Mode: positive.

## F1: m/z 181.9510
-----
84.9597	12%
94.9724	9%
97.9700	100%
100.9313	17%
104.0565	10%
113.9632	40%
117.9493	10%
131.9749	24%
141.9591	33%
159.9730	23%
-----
Likely inorganic or metal-containing ion. Retention 2.0 min.

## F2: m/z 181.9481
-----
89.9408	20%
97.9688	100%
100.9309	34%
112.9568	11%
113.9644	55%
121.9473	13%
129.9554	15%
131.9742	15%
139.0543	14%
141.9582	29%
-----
Likely inorganic or metal-containing ion. Retention 1.0 min.

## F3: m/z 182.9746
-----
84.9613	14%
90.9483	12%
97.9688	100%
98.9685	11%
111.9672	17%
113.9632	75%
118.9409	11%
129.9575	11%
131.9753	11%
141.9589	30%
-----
Likely inorganic or metal-containing ion. Retention 1.7 min.

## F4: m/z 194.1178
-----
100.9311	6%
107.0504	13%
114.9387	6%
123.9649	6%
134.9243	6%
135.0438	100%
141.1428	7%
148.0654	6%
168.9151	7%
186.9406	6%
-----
Losses from the precursor: C3H9N to 135.0438. Ion formula probably C11H16NO2+. Retention 2.2 min.

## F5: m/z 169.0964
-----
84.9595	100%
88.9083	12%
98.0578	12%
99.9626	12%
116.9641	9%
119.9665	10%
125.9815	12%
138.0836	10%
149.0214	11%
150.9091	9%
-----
Ion formula probably C8H13N2O2+. This scan alone may not settle the call. Much of the strong signal is not assigned to this ion. Retention 2.0 min.

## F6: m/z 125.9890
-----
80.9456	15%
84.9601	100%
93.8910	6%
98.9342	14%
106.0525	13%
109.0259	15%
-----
Likely inorganic or metal-containing ion. Retention 1.8 min.

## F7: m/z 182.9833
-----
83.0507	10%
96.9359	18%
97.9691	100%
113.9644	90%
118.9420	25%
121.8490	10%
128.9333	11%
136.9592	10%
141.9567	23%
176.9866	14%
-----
Likely inorganic or metal-containing ion. Retention 1.2 min.

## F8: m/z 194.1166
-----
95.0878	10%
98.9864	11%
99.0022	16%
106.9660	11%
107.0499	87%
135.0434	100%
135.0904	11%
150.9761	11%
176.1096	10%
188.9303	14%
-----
Losses from the precursor: C3H9N to 135.0434. Ion formula probably C11H16NO2+. Retention 1.0 min.

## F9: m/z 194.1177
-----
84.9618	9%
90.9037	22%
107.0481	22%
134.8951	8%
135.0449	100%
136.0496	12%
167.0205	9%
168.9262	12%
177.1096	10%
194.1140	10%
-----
Losses from the precursor: C3H9N to 135.0449. Ion formula probably C11H16NO2+. Retention 1.5 min.

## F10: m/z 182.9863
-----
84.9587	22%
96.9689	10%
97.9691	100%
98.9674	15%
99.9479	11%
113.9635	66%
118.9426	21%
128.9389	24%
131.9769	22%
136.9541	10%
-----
Likely inorganic or metal-containing ion. Retention 1.1 min.

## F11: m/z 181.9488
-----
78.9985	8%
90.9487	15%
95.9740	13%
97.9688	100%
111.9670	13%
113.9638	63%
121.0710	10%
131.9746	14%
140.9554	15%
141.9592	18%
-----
Likely inorganic or metal-containing ion. Retention 1.6 min.

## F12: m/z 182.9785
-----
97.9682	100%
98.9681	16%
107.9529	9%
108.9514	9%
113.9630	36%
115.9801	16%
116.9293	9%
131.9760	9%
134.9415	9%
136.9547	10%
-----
Likely inorganic or metal-containing ion. Retention 2.1 min.

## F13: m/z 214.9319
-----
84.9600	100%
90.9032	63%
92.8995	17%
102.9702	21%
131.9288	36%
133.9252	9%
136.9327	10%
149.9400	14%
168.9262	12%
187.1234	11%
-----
Likely inorganic or metal-containing ion. Retention 1.2 min.

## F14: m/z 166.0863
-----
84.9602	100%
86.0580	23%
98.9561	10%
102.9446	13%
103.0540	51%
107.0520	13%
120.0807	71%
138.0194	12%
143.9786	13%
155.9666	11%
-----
Losses from the precursor: CH2O2 to 120.0807. C9H12NO2+; most likely C9H11NO2 as [M+H]+. No structure assigned. Much of the strong signal is not assigned to this ion. Retention 1.1 min.

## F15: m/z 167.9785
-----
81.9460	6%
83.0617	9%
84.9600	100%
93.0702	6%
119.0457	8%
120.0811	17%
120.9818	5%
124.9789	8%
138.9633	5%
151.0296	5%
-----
Likely inorganic or metal-containing ion. Retention 2.0 min.

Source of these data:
MS platform: maXis
Run type: blank
Method: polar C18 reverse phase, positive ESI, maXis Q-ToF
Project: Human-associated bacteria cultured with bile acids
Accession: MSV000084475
